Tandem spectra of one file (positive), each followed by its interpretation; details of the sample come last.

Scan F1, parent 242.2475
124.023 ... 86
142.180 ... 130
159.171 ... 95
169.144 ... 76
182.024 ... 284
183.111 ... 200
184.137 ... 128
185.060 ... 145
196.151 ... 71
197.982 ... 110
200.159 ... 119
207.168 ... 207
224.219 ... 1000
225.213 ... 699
Tentative composition C15H32NO+. A better scan would help confirm this. Much of the strong signal is not assigned to this ion. Observed at 2412 s.

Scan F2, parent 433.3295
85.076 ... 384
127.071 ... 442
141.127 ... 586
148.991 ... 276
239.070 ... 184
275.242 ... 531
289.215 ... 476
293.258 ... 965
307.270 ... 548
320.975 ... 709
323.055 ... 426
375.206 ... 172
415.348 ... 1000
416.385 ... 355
Tentative composition C27H45O4+. Much of the strong signal is not assigned to this ion. Observed at 2413 s.

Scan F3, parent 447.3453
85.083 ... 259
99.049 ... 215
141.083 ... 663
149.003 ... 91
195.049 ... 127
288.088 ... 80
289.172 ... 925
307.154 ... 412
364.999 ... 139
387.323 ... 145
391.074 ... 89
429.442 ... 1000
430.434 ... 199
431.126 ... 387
Tentative composition C28H47O4+. Much of the strong signal is not assigned to this ion. Observed at 2414 s.

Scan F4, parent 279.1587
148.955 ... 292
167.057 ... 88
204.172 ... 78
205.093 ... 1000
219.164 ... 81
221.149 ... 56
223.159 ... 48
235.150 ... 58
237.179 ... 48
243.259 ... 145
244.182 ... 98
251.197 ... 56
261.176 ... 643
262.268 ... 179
Tentative composition C16H23O4+. A better scan would help confirm this. Much of the strong signal is not assigned to this ion. Observed at 2420 s.

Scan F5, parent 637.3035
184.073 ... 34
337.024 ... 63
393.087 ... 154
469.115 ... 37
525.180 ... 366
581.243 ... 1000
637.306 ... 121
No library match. Formula candidates: C29H49O15+ (93% of fragment height). If right, neutral C29H48O15, [M+H]+. Under C29H49O15+: fragment formulas: 581.243 C25H41O15+, 525.180 C21H33O15+, 393.087 C11H21O15+, 337.024 C7H13O15+. Neutral losses: C4H8 to 581.243. Observed at 2422 s.

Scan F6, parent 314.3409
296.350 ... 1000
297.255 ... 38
Tentative composition C20H44NO+. A better scan would help confirm this. Observed at 2434 s.

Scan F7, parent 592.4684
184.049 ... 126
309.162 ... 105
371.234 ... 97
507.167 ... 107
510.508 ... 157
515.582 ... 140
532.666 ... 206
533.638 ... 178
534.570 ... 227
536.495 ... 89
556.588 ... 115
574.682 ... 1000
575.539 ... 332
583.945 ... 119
Composition C32H67NO6P+; not identified further. A better scan would help confirm this. Much of the strong signal is not assigned to this ion. Observed at 2440 s.

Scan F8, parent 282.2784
95.085 ... 84 (C7H11+)
97.101 ... 127 (C7H13+)
109.101 ... 72 (C8H13+)
111.117 ... 91 (C8H15+)
114.091 ... 96 (C6H12NO+)
121.101 ... 73 (C9H13+)
128.107 ... 86 (C7H14NO+)
135.117 ... 116 (C10H15+)
142.123 ... 61 (C8H16NO+)
149.133 ... 102 (C11H17+)
163.148 ... 72
247.243 ... 365 (C18H31+)
265.253 ... 331 (C18H33O+)
282.280 ... 1000 (C18H36NO+ (precursor))
Tentatively the lipid FA 18:1 amide (C18H35NO, [M+H]+). Observed at 2442 s.

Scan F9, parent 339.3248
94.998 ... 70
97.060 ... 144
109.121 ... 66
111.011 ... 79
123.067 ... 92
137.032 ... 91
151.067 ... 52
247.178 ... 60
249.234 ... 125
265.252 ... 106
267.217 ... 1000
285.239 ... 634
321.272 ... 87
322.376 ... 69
Tentative composition C22H43O2+. Much of the strong signal is not assigned to this ion. Observed at 2449 s.

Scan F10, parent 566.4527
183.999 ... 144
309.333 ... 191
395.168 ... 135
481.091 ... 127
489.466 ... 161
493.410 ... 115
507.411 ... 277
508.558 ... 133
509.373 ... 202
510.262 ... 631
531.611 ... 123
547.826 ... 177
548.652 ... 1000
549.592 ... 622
Composition C30H65NO6P+; not identified further. A better scan would help confirm this. Observed at 2452 s.

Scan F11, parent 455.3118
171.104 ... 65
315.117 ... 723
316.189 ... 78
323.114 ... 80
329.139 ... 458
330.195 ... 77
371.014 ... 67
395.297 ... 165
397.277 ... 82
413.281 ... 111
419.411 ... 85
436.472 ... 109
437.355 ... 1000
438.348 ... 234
Tentative composition C27H44NaO4+. A better scan would help confirm this. Observed at 2453 s.

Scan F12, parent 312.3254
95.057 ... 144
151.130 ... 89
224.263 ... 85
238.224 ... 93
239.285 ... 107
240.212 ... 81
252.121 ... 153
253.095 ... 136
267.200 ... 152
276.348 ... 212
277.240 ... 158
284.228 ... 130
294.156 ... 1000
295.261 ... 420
Tentative composition C20H42NO+. A better scan would help confirm this. Observed at 2463 s.

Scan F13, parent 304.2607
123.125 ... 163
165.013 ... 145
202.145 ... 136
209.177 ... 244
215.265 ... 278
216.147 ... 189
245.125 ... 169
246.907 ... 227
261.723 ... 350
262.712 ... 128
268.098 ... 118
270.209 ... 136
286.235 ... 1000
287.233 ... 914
Composition C18H35NNaO+; not identified further. Another ion of the same compound would help confirm this. Observed at 2464 s.

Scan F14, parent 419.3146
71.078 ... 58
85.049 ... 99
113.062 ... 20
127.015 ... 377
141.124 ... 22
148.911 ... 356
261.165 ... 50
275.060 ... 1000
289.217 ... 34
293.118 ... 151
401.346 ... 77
Composition C26H43O4+; not identified further. A better scan would help confirm this. Much of the strong signal is not assigned to this ion. Observed at 2469 s.

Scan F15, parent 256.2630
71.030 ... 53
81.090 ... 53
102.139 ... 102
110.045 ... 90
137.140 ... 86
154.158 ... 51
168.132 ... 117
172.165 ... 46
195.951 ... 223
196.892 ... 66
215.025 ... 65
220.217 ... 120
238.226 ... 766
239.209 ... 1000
Tentative composition C16H34NO+. A better scan would help confirm this. Much of the strong signal is not assigned to this ion. Observed at 2471 s.

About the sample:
Organism or sample type: Homo sapiens
Instrument: LTQ Orbitrap Velos
Treatment: mock infection
Method: lipidomics, positive mode
Material: Calu-3 2B4 cells
Time: 7 hours
Dataset: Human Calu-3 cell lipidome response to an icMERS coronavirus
